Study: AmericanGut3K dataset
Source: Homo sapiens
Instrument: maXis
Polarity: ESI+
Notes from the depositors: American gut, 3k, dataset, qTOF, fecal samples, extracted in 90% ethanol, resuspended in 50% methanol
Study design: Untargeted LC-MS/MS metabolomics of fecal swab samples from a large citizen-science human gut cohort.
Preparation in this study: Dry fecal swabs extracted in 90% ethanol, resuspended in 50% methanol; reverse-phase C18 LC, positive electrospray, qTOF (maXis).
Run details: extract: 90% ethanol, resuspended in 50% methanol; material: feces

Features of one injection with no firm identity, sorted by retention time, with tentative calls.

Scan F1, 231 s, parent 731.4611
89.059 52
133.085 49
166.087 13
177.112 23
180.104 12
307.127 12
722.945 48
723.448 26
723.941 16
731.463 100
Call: By mass alone: 89.059 C4H9O2+. Often a marker: 89.059 (polyethylene glycol unit); isomers are possible.

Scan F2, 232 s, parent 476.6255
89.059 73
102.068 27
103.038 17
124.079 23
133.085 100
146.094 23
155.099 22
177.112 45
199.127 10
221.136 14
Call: By mass alone: 103.038 C4H7O3+, 89.059 C4H9O2+. Often a marker: 89.059 (polyethylene glycol unit); isomers are possible.

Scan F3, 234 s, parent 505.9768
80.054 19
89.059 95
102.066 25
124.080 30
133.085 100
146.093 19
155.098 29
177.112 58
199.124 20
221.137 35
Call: By mass alone: 89.059 C4H9O2+. Often a marker: 89.059 (polyethylene glycol unit); isomers are possible.

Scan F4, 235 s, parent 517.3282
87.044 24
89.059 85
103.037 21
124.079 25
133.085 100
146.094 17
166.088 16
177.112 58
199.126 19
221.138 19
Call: Best ion formula, uncertain: C27H50O7P+. A better scan would help confirm this. (p = 0.65).
Peak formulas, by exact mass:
87.044: C4H7O2+

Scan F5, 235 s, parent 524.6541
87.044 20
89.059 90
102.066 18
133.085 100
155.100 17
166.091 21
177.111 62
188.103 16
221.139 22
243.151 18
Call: By mass alone: 89.059 C4H9O2+, 87.044 C4H7O2+. Often a marker: 89.059 (polyethylene glycol unit); isomers are possible.

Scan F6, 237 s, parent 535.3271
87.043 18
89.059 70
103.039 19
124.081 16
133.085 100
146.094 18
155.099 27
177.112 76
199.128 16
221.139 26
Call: Best ion formula, uncertain: C30H47O8+. A better scan would help confirm this. (p = 0.81).
Peak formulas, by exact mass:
103.039: C4H7O3+
87.043: C4H7O2+

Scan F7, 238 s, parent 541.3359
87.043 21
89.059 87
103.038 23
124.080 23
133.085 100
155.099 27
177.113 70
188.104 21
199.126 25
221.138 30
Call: By mass alone: 103.038 C4H7O3+, 89.059 C4H9O2+, 87.043 C4H7O2+. Often a marker: 89.059 (polyethylene glycol unit); isomers are possible.

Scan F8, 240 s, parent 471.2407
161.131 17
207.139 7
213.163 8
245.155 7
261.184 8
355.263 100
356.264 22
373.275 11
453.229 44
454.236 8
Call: Best ion formula, uncertain: C24H39O7S+. Some main peaks are unassigned, so the spectrum may be mixed.

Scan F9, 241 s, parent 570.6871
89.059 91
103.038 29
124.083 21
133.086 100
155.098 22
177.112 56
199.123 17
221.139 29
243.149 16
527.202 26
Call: By mass alone: 133.086 C6H13O3+, 103.038 C4H7O3+, 89.059 C4H9O2+. Often a marker: 133.086 (polyethylene glycol unit), 89.059 (polyethylene glycol unit); isomers are possible.

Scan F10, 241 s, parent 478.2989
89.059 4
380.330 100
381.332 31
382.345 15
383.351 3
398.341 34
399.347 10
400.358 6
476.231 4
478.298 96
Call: Best ion formula, uncertain: C27H44NO4S+. Likely class: Steroids and steroid derivatives. (p = 0.63).
Peak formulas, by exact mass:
398.341: C27H44NO+ (SO3 lost)
382.345: C27H44N+ (O4S lost)
380.330: C27H42N+ (H2O4S lost)

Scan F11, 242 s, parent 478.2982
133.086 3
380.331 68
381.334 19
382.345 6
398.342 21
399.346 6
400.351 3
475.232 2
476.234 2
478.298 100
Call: Best ion formula, uncertain: C27H44NO4S+. Likely class: Steroids and steroid derivatives. (p = 0.63).
Peak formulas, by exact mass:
478.298: precursor
398.342: C27H44NO+ (SO3 lost)
382.345: C27H44N+ (O4S lost)
380.331: C27H42N+ (H2O4S lost)

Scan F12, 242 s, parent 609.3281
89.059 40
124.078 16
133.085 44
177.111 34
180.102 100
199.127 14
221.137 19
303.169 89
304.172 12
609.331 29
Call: Likely formula C33H44N4O7 ([M+H]+, ion C33H45N4O7+). Likely class: Tetrapyrroles and derivatives. (p = 0.80).
Peak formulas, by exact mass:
609.331: precursor
303.169: C17H23N2O3+
180.102: C10H14NO2+

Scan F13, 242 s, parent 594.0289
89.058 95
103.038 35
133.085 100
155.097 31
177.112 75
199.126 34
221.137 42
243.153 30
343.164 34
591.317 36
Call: By mass alone: 103.038 C4H7O3+.

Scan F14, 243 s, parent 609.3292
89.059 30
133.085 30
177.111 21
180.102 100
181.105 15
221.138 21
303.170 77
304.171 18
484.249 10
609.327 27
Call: Likely formula C33H44N4O7 ([M+H]+, ion C33H45N4O7+). Likely class: Tetrapyrroles and derivatives. (p = 0.78).
Possible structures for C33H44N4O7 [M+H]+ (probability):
CCC1=C(C)C(Cc2[nH]c(Cc3[nH]c(CC4NC(=O)C(C)=C4CCO)c(C)c3CCC(=O)O)c(CCC(=O)O)c2C)NC1=O: 30%
CC=C1C(=O)NC(Cc2[nH]c(Cc3[nH]c(=CC4NC(=O)C(C)C4CC)c(=CO)c3CCC(=O)O)c(CCC(=O)O)c2C)C1C: 4%
CCC1C(=O)NC(Cc2[nH]c(Cc3[nH]c(C=C4NC(=O)C(C)C4CC)c(C)c3CCC(=O)O)c(CCC(=O)O)c2C)C1=CO: 4%
something else: 62%
Peak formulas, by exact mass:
609.327: precursor
484.249: C31H34NO4+
303.170: C17H23N2O3+
180.102: C10H14NO2+

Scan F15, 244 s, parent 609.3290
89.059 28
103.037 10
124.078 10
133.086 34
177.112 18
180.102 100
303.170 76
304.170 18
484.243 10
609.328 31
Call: Likely formula C33H44N4O7 ([M+H]+, ion C33H45N4O7+). Likely class: Tetrapyrroles and derivatives. (p = 0.80).
Peak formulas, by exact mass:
609.328: precursor
484.243: C26H34N3O6+
304.170: C21H22NO+
303.170: C17H23N2O3+
180.102: C10H14NO2+

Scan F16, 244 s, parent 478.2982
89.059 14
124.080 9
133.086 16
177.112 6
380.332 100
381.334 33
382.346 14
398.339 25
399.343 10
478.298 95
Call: Best ion formula, uncertain: C27H44NO4S+. (p = 0.60).
Peak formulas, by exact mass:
478.298: precursor
398.339: C27H44NO+ (SO3 lost)
382.346: C27H44N+ (O4S lost)
380.332: C27H42N+ (H2O4S lost)

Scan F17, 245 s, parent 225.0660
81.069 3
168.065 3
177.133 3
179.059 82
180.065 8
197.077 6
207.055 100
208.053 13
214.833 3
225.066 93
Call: Likely phenazine-1-carboxylic acid, O=C(O)c1cccc2nc3ccccc3nc12 (C13H8N2O2, [M+H]+). Likely class: Diazanaphthalenes. A better scan would help confirm this. (p = 0.89).
Possible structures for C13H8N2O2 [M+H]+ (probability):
phenazine-1-carboxylic acid, O=C(O)c1cccc2nc3ccccc3nc12: 89%
something else: 11%
Peak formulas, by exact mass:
225.066: precursor
207.055: C13H7N2O+ (H2O lost)
179.059: C12H7N2+ (CH2O2 lost)

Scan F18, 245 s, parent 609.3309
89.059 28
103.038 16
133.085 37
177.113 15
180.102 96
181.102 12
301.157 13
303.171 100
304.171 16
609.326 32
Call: Likely formula C33H44N4O7 ([M+H]+, ion C33H45N4O7+). Likely class: Tetrapyrroles and derivatives. (p = 0.79).
Peak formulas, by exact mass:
609.326: precursor
304.171: C21H22NO+
303.171: C17H23N2O3+
301.157: C22H21O+
180.102: C10H14NO2+

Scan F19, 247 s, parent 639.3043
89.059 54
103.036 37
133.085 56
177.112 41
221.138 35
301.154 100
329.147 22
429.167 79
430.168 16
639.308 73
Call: By mass alone: 89.059 C4H9O2+. Often a marker: 89.059 (polyethylene glycol unit); isomers are possible.

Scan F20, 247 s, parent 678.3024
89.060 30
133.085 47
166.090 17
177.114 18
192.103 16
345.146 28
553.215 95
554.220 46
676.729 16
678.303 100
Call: By mass alone: 89.060 C4H9O2+. Often a marker: 89.060 (polyethylene glycol unit); isomers are possible.

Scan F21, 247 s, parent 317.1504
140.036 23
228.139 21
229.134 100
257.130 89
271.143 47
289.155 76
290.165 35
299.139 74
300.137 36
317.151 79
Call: Likely formula C17H20N2O4 ([M+H]+, ion C17H21N2O4+). A better scan would help confirm this. (p = 0.77).
Peak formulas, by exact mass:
317.151: precursor
299.139: C17H19N2O3+ (H2O lost)
289.155: C16H21N2O3+ (CO lost)
271.143: C16H19N2O2+ (CH2O2 lost)
229.134: C14H17N2O+ (C3H4O3 lost)
228.139: C15H18NO+ (C2H3NO3 lost)

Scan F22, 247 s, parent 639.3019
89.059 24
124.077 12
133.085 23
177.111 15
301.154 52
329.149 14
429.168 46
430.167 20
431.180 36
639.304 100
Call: By mass alone: 89.059 C4H9O2+. Often a marker: 89.059 (polyethylene glycol unit); isomers are possible. Ranked ion formulas (unconfirmed): C33H43N4O9+ 0.14.

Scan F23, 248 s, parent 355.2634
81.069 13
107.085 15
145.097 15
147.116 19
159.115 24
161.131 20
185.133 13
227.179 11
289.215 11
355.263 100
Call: Ion formula C24H35O2+; adduct and structure open. A better scan would help confirm this.

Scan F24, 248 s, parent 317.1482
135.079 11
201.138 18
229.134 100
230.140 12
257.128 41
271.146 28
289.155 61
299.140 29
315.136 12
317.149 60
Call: Best ion formula, uncertain: C17H21N2O4+. (p = 0.59).
Peak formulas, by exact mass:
317.149: precursor
299.140: C17H19N2O3+ (H2O lost)
289.155: C16H21N2O3+ (CO lost)
257.128: C15H17N2O2+ (C2H4O2 lost)
229.134: C14H17N2O+ (C3H4O3 lost)
201.138: C13H17N2+
135.079: C9H11O+

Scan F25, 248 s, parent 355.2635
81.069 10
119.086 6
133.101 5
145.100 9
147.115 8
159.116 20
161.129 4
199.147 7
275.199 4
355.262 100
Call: Ion formula C24H35O2+; adduct and structure open. A better scan would help confirm this.

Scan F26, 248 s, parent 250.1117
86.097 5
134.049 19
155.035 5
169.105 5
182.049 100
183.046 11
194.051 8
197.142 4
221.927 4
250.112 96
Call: Best ion formula, uncertain: C11H16N5S+. A better scan would help confirm this. (p = 0.70).
Possible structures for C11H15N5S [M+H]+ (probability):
N-(3-methylbut-2-enyl)-2-methylsulfanyl-7H-purin-6-amine, CSc1nc(NCC=C(C)C)c2[nH]cnc2n1: 17%
something else: 83%
Peak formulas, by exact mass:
250.112: precursor
182.049: C6H8N5S+ (C5H8 lost)
86.097: C5H12N+

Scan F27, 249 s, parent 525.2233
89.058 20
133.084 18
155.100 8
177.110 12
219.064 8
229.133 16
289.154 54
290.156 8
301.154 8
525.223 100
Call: Not annotated.

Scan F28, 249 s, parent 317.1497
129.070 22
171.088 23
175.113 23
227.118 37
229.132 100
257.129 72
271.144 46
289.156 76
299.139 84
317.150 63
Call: Best ion formula, uncertain: C17H21N2O4+. (p = 0.87).
Peak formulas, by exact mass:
317.150: precursor
299.139: C17H19N2O3+ (H2O lost)
271.144: C16H19N2O2+ (CH2O2 lost)
257.129: C15H17N2O2+ (C2H4O2 lost)
229.132: C14H17N2O+ (C3H4O3 lost)
227.118: C14H15N2O+ (C3H6O3 lost)
129.070: C10H9+

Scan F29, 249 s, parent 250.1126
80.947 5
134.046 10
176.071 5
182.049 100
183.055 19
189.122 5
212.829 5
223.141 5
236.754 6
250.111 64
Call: Best ion formula, uncertain: C11H16N5S+. A better scan would help confirm this. (p = 0.67).
Possible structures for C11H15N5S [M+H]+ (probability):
N-(3-methylbut-2-enyl)-2-methylsulfanyl-7H-purin-6-amine, CSc1nc(NCC=C(C)C)c2[nH]cnc2n1: 17%
something else: 83%
Peak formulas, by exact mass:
250.111: precursor
182.049: C6H8N5S+ (C5H8 lost)
134.046: C5H4N5+

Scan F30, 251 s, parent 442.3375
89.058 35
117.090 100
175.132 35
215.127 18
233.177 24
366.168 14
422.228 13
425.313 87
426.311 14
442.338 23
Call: Best ion formula, uncertain: C21H48NO8+. A better scan would help confirm this.
